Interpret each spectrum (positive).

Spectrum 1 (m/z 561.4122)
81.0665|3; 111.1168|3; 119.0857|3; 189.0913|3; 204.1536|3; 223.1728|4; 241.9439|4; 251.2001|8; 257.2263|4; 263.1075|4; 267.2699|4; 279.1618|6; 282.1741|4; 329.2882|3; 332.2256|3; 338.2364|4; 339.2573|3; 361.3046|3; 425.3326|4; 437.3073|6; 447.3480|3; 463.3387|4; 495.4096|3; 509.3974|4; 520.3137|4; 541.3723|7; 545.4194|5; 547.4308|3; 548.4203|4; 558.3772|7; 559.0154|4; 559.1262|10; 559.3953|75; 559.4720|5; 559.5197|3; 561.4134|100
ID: Tentative composition C32H58NaO6+. This ion alone may not settle the call. Observed at 9.8 min.

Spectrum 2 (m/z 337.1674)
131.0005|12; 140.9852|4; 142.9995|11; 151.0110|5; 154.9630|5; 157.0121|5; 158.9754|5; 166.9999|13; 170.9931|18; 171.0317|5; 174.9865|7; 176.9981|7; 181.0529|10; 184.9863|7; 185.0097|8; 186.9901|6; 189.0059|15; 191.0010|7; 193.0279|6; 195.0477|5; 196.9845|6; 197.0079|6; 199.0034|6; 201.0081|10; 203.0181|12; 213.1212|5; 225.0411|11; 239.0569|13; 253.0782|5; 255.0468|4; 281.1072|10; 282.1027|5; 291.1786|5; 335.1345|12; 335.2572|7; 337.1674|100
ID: Reads as nickel adduct ion (NiC18H31O2+). This scan alone may not settle the call. Observed at 9.7 min.

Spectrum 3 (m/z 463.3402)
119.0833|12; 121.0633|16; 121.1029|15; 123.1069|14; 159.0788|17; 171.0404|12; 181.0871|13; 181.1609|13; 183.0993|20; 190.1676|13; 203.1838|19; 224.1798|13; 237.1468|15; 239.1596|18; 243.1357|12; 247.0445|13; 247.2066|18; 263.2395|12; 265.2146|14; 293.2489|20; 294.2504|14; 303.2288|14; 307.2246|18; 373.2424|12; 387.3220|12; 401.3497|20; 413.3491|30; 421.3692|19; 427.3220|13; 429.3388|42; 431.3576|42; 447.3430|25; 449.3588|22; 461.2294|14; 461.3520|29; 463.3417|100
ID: Tentative composition C28H47O5+. This scan alone may not settle the call. Much of the strong signal is not assigned to this ion. Observed at 9.8 min.

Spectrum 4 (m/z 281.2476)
81.0694|21 C6H9+; 83.0853|39 C6H11+ (loss of C12H22O2); 95.0858|19 C7H11+ (loss of C11H22O2); 97.1009|61 C7H13+ (loss of C11H20O2); 109.1016|17 C8H13+ (loss of C10H20O2); 111.1161|50 C8H15+ (loss of C10H18O2); 121.1015|11 C9H13+ (loss of C9H20O2); 123.1166|12 C9H15+ (loss of C9H18O2); 125.1330|19 C9H17+ (loss of C9H16O2); 133.1008|18 C10H13+ (loss of C8H20O2); 135.1166|12 C10H15+ (loss of C8H18O2); 137.0963|11 C9H13O+ (loss of C9H20O); 139.1480|8 C10H19+ (loss of C8H14O2); 147.1161|12 C11H15+ (loss of C7H18O2); 149.1321|9 C11H17+ (loss of C7H16O2); 151.1098|11; 161.1326|14; 163.1485|8 C12H19+ (loss of C6H14O2); 165.1271|16 C11H17O+ (loss of C7H16O); 165.1648|8; 167.1442|7; 171.1382|9 C10H19O2+ (loss of C8H14); 175.1486|11; 179.1435|16 C12H19O+ (loss of C6H14O); 183.1372|7 C11H19O2+ (loss of C7H14); 189.1631|10; 193.1595|19; 197.1526|7 C12H21O2+ (loss of C6H12); 207.1762|11; 211.1727|8; 221.2255|9 C16H29+ (loss of C2H4O2); 245.2270|54 C18H29+ (loss of 2 H2O); 246.2303|10; 263.2372|100 C18H31O+ (loss of H2O); 264.2417|18; 281.2480|30 precursor
ID: Likely formula C18H32O2 ([M+H]+, ion C18H33O2+). Likely class: Fatty Acyls. Observed at 9.6 min.

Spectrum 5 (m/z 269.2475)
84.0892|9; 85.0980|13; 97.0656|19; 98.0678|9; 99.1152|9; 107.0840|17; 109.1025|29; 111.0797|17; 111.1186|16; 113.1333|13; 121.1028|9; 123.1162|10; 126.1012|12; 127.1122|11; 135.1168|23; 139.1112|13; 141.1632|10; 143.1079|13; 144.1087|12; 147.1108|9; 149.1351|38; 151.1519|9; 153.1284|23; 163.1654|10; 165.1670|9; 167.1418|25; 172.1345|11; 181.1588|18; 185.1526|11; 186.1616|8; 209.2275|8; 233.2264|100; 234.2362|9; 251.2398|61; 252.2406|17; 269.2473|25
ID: Ion formula C17H33O2+; adduct and structure open. Observed at 9.8 min.

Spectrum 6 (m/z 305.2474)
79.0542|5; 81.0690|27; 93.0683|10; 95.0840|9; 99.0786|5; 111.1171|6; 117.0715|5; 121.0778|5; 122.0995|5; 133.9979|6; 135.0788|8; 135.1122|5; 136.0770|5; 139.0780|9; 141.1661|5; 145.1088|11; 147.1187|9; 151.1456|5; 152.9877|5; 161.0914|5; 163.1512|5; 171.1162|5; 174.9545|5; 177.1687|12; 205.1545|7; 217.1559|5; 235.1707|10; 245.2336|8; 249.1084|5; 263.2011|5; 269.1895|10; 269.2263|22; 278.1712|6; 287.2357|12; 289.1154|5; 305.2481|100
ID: Ion formula C20H33O2+; adduct and structure open. Observed at 9.5 min.

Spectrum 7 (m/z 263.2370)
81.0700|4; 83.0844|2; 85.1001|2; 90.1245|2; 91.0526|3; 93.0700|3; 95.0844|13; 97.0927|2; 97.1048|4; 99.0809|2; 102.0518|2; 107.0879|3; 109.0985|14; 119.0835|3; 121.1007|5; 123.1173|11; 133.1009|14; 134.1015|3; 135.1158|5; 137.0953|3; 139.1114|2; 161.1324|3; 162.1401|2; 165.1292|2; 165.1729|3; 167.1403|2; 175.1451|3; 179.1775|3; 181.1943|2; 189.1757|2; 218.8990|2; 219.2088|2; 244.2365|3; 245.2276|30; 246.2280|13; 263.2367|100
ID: Ion formula C18H31O+; adduct and structure open. This scan alone may not settle the call. Observed at 9.6 min.

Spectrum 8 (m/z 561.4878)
81.0697|14 C6H9+; 83.0845|26 C6H11+; 95.0852|23 C7H11+; 97.1010|47 C7H13+; 109.0994|10; 111.1167|24 C8H15+; 119.0867|9; 121.1014|12 C9H13+; 123.1162|8 C9H15+; 125.1325|16 C9H17+; 133.1011|15 C10H13+; 135.1164|14 C10H15+; 139.1477|12 C10H19+; 147.1158|13 C11H15+; 149.1326|14 C11H17+; 151.1122|8 C10H15O+; 155.1064|10 C9H15O2+; 161.1326|15 C12H17+; 163.1489|14 C12H19+; 165.1267|15 C11H17O+; 175.1497|9; 179.1435|15 C12H19O+; 181.1598|8; 189.1632|12 C14H21+; 193.1598|13; 197.1519|8; 207.1760|12; 245.2269|47 C18H29+; 246.2290|9; 263.2384|100; 264.2413|22; 281.2480|22 C18H33O2+; 543.4736|15; 558.3820|9; 559.3964|75; 561.4863|55 precursor
ID: Ion formula C36H65O4+; adduct and structure open. Likely class: Fatty Acyls. Observed at 9.6 min.

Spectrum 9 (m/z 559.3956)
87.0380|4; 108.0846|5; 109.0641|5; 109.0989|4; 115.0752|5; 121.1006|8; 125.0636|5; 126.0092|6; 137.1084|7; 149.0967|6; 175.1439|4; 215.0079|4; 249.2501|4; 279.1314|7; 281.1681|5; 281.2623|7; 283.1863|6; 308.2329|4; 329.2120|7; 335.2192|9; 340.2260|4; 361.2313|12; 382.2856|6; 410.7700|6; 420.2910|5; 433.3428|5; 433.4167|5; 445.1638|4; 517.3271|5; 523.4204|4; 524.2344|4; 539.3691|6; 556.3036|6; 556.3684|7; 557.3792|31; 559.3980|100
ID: Tentative composition C32H56NaO6+. This scan alone may not settle the call. Observed at 9.8 min.

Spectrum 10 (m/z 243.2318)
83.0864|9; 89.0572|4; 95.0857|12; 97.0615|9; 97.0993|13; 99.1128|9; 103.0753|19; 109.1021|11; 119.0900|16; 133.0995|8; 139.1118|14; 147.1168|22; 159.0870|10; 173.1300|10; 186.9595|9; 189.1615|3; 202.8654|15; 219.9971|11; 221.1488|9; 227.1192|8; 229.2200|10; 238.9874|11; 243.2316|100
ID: Likely formula C15H30O2 ([M+H]+, ion C15H31O2+). Observed at 9.6 min.

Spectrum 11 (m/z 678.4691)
86.0817|2; 95.0852|2; 109.1025|3; 125.0021|6; 137.1318|2; 140.0673|2; 155.0997|3; 181.0787|3; 184.0736|100 C5H15NO4P+; 185.0784|3; 186.0731|4; 218.0704|2; 257.0361|2; 277.1895|2; 296.1013|2; 303.1516|2; 321.2024|3; 331.2079|2; 333.2425|2; 370.7629|3; 383.1898|2; 401.2818|2; 405.3325|2; 408.7857|3; 459.1374|2; 473.2706|2; 478.2806|2; 478.3296|3; 493.3666|2; 504.3415|2; 570.9120|2; 605.3986|2; 617.1978|2; 631.0821|3; 675.4407|3; 678.4747|33 precursor
ID: Likely formula C35H69NO9P ([M]+, ion C35H69NO9P+). This scan alone may not settle the call. Observed at 9.7 min.

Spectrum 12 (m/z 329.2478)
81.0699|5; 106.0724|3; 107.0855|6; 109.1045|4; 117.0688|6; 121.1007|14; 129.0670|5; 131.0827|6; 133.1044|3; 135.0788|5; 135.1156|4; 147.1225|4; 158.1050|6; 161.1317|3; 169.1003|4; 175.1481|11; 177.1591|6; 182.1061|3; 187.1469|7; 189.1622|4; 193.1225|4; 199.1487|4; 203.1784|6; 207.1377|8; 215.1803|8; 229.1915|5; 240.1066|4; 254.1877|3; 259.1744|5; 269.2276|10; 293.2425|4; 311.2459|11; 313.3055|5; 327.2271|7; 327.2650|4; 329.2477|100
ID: Ion formula C22H33O2+; adduct and structure open. Observed at 9.5 min.

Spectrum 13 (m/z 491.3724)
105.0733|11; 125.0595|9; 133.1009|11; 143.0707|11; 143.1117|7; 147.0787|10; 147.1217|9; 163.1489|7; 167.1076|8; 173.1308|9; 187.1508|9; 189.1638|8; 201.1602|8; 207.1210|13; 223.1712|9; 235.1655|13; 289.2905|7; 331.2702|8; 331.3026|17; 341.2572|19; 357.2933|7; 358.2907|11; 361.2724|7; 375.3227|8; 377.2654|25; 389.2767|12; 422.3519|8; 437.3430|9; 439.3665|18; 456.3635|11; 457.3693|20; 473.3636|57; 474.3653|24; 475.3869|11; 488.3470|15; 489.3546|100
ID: Ion formula C30H51O5+; adduct and structure open. This scan alone may not settle the call. Observed at 9.5 min.

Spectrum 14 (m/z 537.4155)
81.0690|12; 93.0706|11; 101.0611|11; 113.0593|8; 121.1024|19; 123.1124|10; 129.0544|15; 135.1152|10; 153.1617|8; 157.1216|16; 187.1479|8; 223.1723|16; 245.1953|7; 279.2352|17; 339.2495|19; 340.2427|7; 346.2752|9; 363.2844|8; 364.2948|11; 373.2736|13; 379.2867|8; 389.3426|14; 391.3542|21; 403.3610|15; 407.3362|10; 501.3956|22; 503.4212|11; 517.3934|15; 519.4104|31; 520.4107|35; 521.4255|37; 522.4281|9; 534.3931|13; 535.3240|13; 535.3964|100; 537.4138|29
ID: Tentative composition C32H57O6+. Observed at 9.9 min.

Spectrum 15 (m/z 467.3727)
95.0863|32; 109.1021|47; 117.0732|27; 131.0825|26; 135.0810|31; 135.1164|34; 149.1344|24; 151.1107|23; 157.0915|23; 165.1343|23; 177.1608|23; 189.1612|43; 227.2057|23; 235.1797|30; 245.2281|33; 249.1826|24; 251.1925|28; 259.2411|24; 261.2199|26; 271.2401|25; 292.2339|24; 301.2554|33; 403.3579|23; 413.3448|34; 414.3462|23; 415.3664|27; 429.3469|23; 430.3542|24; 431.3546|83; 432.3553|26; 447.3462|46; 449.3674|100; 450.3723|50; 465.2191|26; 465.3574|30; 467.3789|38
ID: Tentative composition C28H51O5+. Observed at 9.7 min.

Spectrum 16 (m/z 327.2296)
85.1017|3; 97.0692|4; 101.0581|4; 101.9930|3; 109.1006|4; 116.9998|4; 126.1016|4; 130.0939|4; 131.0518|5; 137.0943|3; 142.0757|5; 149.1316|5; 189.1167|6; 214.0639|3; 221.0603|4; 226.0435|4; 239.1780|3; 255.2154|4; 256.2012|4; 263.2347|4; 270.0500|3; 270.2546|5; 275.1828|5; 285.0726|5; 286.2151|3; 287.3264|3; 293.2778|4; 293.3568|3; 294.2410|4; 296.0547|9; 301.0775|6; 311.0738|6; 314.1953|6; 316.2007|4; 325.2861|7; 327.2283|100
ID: Tentative composition C20H32NaO2+. This scan alone may not settle the call. Observed at 9.5 min.

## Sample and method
Organism or sample type: Homo sapiens
Instrument: maXis 4G
Study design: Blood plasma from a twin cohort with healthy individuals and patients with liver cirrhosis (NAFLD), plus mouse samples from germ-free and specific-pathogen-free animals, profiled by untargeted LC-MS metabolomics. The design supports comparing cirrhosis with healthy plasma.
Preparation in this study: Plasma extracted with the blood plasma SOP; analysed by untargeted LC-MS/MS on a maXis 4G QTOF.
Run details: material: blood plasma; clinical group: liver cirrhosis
Title: Nobel twin study blood plasma
Accession: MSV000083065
